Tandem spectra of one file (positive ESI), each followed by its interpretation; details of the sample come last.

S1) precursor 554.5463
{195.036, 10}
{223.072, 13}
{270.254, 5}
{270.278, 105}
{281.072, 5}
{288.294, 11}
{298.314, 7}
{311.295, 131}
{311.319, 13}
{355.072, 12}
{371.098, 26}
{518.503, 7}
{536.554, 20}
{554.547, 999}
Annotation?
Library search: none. Candidate ion formulas, none certain: C35H72NO3+ (score 0.30, explains 53%). RT 507 s.

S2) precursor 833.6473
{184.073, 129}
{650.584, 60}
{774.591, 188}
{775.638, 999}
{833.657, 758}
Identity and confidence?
Tentatively the lipid SM 42:3;O2 (C47H91N2O6P, [M+Na]+). Estimated probability 0.64. RT 461 s.
Annotated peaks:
- 833.657 precursor
- 775.638 C46H89NaO5P+ (loss of CH2N2O)

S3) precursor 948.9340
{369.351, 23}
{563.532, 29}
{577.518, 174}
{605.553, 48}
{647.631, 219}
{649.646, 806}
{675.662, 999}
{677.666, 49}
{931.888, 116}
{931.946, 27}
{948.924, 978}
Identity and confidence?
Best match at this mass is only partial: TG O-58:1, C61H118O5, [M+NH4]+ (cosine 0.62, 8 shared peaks). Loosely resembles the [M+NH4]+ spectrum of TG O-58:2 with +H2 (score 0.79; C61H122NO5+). Formula: undetermined. RT 732 s.

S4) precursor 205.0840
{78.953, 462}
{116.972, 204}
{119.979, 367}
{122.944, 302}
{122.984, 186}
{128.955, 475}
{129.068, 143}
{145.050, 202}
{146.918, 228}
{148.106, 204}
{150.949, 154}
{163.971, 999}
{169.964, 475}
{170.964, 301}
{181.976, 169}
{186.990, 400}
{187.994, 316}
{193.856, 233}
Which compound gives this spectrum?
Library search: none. Formula: undetermined. RT 696 s.

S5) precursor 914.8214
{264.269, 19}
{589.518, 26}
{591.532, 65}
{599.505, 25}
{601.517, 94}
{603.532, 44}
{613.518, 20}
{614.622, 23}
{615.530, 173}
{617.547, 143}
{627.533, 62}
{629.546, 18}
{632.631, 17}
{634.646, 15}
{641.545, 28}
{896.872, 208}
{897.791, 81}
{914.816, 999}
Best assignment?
Composition C58H108NO6+; not identified further. Likely class: Glycerolipids. Estimated probability 0.99. RT 638 s.
Annotated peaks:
- 914.816 precursor
- 897.791 C58H105O6+ (loss of NH3)
- 634.646 C42H84NO2+
- 632.631 C42H82NO2+
- 627.533 C41H71O4+
- 617.547 C40H73O4+
- 614.622 C42H80NO+
- 613.518 C40H69O4+
- 603.532 C39H71O4+
- 601.517 C39H69O4+
- 599.505 C39H67O4+
- 591.532 C38H71O4+
- 589.518 C38H69O4+
- 264.269 C18H34N+

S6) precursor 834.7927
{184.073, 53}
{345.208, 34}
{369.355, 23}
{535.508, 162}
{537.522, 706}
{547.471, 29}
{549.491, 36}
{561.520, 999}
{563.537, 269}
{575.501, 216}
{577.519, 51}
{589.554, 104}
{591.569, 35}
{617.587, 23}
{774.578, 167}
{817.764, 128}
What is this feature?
Composition C53H104NO5+; not identified further. RT 651 s.

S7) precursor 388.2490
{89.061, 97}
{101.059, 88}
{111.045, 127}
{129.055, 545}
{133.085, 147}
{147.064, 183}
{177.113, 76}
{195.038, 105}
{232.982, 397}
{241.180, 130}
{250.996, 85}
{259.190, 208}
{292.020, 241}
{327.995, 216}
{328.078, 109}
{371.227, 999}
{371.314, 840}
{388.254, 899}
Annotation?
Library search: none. Formula: undetermined. Precursor loses NH3 to 371.227. By mass alone: 111.045 C6H7O2+, 89.061 C4H9O2+. RT 867 s.

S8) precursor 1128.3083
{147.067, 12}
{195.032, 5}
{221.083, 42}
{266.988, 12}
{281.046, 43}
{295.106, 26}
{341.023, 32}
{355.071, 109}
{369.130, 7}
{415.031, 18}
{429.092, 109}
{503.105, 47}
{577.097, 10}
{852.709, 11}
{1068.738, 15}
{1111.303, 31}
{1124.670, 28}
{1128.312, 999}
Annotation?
Reads as siloxane background ion. Estimated probability 0.95. RT 611 s.

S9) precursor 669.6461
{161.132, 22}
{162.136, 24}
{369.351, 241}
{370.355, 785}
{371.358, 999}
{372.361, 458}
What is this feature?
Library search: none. Candidate ion formulas, none certain: C41H85N2O4+ (score 0.09, explains 71%). RT 646 s.

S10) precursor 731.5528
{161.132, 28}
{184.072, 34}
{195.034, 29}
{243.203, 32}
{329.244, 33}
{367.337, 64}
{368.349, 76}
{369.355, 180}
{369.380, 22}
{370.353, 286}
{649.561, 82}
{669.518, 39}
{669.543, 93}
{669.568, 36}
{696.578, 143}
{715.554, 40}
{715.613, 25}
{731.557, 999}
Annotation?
Tentative composition C43H80KO6+. This ion alone may not settle the call. RT 554 s.

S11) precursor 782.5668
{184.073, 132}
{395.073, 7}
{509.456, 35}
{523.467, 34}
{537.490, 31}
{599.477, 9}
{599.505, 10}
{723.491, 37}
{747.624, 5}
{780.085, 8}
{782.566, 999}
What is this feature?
Tentative composition C44H81NO8P+. Likely class: Glycerophospholipids. Estimated probability 0.66. RT 879 s.
Annotated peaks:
- 782.566 precursor
- 599.505 C39H67O4+
- 537.490 C34H65O4+
- 509.456 C32H61O4+
- 184.073 C5H15NO4P+

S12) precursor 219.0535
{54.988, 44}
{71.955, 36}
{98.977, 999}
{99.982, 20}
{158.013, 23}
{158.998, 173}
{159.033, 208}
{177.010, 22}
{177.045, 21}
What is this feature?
Reads as metal adduct ion. Estimated probability 0.60. RT 553 s.

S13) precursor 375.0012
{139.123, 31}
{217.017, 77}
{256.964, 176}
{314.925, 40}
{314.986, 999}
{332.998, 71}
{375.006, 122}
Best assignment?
Reads as inorganic or metal-containing ion. Estimated probability 0.80. RT 898 s.

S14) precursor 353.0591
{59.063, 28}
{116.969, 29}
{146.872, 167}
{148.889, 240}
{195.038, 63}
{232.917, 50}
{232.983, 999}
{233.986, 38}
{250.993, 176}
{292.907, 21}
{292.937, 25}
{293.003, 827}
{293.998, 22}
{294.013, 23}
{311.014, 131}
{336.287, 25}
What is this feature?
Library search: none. Candidate ion formulas, none certain: C12H14N2NaO9+ (score 0.10, explains 62%). Precursor loses C3H6 to 311.014. RT 729 s.

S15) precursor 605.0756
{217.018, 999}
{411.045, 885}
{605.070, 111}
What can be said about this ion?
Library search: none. Candidate ion formulas, none certain: C26H21O17+ (score 0.84, explains 90%). Top candidate: [M+H]+ of C26H20O17. RT 553 s.

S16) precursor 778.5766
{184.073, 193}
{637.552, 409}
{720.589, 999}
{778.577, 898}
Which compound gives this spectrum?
Composition C45H81NO7P+; not identified further. RT 422 s.

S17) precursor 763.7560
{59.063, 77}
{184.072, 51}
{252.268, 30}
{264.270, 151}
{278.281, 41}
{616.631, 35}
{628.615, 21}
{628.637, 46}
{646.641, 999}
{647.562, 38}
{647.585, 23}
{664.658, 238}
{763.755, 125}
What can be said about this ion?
Ion C49H99N2O3+, likely [M+NH4]+ of C49H95NO3; structure open. Estimated probability 0.74. RT 549 s.
Annotated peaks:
- 664.658 C43H86NO3+ (loss of C6H13N)
- 264.270 C18H34N+

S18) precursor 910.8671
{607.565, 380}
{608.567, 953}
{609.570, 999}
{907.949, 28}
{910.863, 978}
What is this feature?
Tentative composition C57H114NO6+. What was isolated is the M+2 isotope of that ion. Estimated probability 0.74. RT 679 s.

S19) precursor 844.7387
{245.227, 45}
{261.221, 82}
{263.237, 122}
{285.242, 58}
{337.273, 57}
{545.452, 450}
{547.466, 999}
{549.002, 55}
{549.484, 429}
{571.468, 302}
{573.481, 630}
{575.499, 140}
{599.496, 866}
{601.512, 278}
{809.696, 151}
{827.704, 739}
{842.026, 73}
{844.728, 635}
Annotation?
Composition C53H98NO6+; not identified further. RT 600 s.

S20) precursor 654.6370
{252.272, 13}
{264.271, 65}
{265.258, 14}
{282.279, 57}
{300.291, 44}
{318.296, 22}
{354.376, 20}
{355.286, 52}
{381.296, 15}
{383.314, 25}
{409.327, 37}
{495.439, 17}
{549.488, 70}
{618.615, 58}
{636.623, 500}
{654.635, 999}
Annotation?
Tentative composition C41H84NO4+. RT 511 s.

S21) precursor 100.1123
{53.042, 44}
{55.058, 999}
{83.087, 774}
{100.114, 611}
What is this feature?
Composition C6H14N+; not identified further. RT 665 s.

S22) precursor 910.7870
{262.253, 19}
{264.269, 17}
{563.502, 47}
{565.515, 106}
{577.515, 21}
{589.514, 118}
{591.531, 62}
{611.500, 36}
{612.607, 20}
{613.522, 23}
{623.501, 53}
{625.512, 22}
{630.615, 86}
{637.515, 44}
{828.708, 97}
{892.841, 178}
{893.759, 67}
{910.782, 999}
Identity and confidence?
Composition C58H104NO6+; not identified further. RT 623 s.

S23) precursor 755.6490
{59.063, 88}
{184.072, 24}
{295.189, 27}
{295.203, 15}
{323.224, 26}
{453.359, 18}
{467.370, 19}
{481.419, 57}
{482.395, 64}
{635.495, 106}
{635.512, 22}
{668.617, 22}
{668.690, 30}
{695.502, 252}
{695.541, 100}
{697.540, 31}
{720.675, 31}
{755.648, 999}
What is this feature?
Tentative composition C44H87N2O7+. This ion alone may not settle the call. RT 527 s.

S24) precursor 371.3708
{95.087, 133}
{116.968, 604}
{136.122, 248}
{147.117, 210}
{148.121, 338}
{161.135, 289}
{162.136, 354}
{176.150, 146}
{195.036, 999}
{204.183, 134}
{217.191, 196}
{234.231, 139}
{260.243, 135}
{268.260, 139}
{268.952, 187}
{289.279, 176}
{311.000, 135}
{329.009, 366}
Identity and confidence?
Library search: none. Formula: undetermined. RT 637 s.

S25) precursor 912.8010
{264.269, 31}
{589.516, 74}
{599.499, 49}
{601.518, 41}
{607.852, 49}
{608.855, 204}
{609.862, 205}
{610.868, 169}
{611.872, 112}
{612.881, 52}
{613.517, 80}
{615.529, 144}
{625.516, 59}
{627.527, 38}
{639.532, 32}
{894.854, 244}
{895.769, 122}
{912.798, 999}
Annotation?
Tentative composition C58H106NO6+. RT 626 s.

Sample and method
Organism: Homo sapiens
Material: fasted plasma
Method: positive mode QTOF
Clinical group: healthy control
Project: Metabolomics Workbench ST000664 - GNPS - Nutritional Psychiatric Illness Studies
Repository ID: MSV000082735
